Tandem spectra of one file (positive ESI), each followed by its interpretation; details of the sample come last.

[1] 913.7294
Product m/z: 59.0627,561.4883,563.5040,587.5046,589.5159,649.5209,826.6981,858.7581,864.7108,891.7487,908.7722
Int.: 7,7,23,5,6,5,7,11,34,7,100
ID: Best ion formula, uncertain: C58H98NaO6+. It comes off at 606 s.

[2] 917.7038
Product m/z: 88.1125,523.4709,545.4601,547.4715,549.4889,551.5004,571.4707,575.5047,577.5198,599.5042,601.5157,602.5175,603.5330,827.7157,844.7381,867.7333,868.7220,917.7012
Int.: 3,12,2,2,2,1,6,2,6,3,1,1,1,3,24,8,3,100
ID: The ion is C57H98KO6+. This ion alone may not settle the call. It comes off at 603 s.

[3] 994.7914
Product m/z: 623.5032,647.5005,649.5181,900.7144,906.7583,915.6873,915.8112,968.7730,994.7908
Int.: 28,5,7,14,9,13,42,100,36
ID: Best ion formula, uncertain: C65H104NO6+. It comes off at 594 s.

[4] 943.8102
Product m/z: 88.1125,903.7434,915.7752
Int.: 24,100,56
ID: Neutral losses: C2H4 to 915.7752. By mass alone: 88.1125 C5H14N+. It comes off at 614 s.

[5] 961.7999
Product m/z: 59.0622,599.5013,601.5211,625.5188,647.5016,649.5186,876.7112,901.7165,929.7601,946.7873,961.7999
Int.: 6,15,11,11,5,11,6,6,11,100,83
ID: The ion is C61H105N2O6+. This ion alone may not settle the call. It comes off at 602 s.

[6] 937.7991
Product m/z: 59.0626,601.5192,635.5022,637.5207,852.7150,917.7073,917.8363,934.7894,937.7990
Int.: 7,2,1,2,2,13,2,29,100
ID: The ion is C59H105N2O6+. This ion alone may not settle the call. It comes off at 604 s.

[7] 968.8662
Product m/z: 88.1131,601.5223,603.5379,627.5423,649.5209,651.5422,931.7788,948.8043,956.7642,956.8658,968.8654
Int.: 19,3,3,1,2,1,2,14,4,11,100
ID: Best ion formula, uncertain: C62H114NO6+. This scan alone may not settle the call. It comes off at 614 s.

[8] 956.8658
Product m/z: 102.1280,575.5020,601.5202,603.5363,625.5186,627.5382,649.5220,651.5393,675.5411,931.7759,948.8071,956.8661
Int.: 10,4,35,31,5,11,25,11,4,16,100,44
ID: The ion is C61H114NO6+. It comes off at 614 s.

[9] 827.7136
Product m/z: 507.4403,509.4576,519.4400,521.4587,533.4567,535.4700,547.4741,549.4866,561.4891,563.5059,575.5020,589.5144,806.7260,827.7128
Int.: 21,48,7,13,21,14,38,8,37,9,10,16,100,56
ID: Best ion formula, uncertain: C53H95O6+. It comes off at 597 s.

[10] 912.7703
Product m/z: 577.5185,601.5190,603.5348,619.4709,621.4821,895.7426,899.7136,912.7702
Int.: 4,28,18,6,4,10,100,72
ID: Best ion formula, uncertain: C57H102NO7+. It comes off at 589 s.

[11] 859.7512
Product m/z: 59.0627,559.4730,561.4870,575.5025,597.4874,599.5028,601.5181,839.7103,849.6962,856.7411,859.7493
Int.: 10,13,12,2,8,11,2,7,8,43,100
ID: The ion is C53H99N2O6+. This ion alone may not settle the call. It comes off at 593 s.

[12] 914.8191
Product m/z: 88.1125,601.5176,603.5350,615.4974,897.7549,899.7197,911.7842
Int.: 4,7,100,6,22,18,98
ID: Best ion formula, uncertain: C58H108NO6+. It comes off at 599 s.

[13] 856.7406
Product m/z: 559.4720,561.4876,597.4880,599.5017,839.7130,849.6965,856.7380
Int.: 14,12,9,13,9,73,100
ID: The ion is C54H98NO6+. It comes off at 593 s.

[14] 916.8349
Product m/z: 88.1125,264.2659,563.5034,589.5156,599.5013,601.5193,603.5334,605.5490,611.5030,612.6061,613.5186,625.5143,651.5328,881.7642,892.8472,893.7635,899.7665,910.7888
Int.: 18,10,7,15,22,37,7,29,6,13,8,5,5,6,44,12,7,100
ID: Best ion formula, uncertain: C58H110NO6+. It comes off at 611 s.

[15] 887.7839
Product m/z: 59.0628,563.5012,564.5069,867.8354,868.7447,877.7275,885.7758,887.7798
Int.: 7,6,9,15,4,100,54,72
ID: The ion is C55H103N2O6+. This ion alone may not settle the call. Some main peaks are unassigned, so the spectrum may be mixed. It comes off at 611 s.

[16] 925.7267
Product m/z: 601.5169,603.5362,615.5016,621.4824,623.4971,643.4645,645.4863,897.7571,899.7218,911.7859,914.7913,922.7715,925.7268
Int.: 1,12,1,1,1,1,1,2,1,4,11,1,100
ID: The ion is C59H98NaO6+. This ion alone may not settle the call. It comes off at 599 s.

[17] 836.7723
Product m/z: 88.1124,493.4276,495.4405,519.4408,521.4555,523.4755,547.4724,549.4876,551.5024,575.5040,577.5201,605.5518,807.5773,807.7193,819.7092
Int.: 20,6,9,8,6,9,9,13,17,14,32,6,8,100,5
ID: Best ion formula, uncertain: C52H102NO6+. It comes off at 588 s.

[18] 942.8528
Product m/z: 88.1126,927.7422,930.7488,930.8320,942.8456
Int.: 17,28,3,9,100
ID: Best ion formula, uncertain: C60H112NO6+. It comes off at 612 s.

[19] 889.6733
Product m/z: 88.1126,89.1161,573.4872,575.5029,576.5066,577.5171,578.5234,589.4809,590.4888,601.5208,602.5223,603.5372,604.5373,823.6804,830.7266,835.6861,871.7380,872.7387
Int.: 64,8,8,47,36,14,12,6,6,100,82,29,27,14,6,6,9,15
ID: Best ion formula, uncertain: C55H94KO6+. It comes off at 591 s.

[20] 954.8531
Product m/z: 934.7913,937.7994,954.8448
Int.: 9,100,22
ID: Best ion formula, uncertain: C61H112NO6+. Some main peaks are unassigned, so the spectrum may be mixed. It comes off at 604 s.

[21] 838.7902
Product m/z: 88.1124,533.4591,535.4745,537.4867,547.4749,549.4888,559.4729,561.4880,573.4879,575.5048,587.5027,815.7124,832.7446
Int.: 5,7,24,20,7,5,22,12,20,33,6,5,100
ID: Best ion formula, uncertain: C52H104NO6+. This scan alone may not settle the call. Some main peaks are unassigned, so the spectrum may be mixed. It comes off at 603 s.

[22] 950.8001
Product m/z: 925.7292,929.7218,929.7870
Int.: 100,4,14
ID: Best ion formula, uncertain: C61H106NO6+. The selected precursor is its M+2 isotope peak. It comes off at 599 s.

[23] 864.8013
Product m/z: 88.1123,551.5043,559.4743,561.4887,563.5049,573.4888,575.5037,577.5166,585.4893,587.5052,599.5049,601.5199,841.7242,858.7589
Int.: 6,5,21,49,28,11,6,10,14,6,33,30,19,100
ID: The ion is C54H106NO6+. This scan alone may not settle the call. Some main peaks are unassigned, so the spectrum may be mixed. It comes off at 606 s.

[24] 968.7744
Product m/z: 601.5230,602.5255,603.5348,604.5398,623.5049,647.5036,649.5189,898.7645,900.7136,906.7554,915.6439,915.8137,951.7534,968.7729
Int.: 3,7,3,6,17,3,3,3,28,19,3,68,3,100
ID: Best ion formula, uncertain: C63H102NO6+. It comes off at 594 s.

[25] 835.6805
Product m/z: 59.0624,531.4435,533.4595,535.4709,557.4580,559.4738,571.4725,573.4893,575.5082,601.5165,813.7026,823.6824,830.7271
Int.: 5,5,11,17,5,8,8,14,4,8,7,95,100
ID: Best ion formula, uncertain: C52H92NaO6+. Class: Glycerolipids. This ion alone may not settle the call. It comes off at 590 s.

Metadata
Method: QTOF positive mode
Run type: pooled QC
Title: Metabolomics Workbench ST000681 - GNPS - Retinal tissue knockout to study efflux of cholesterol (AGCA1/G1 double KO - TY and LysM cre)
Keywords: Metabolomics Workbench, ST000681, MS analysis
Accession: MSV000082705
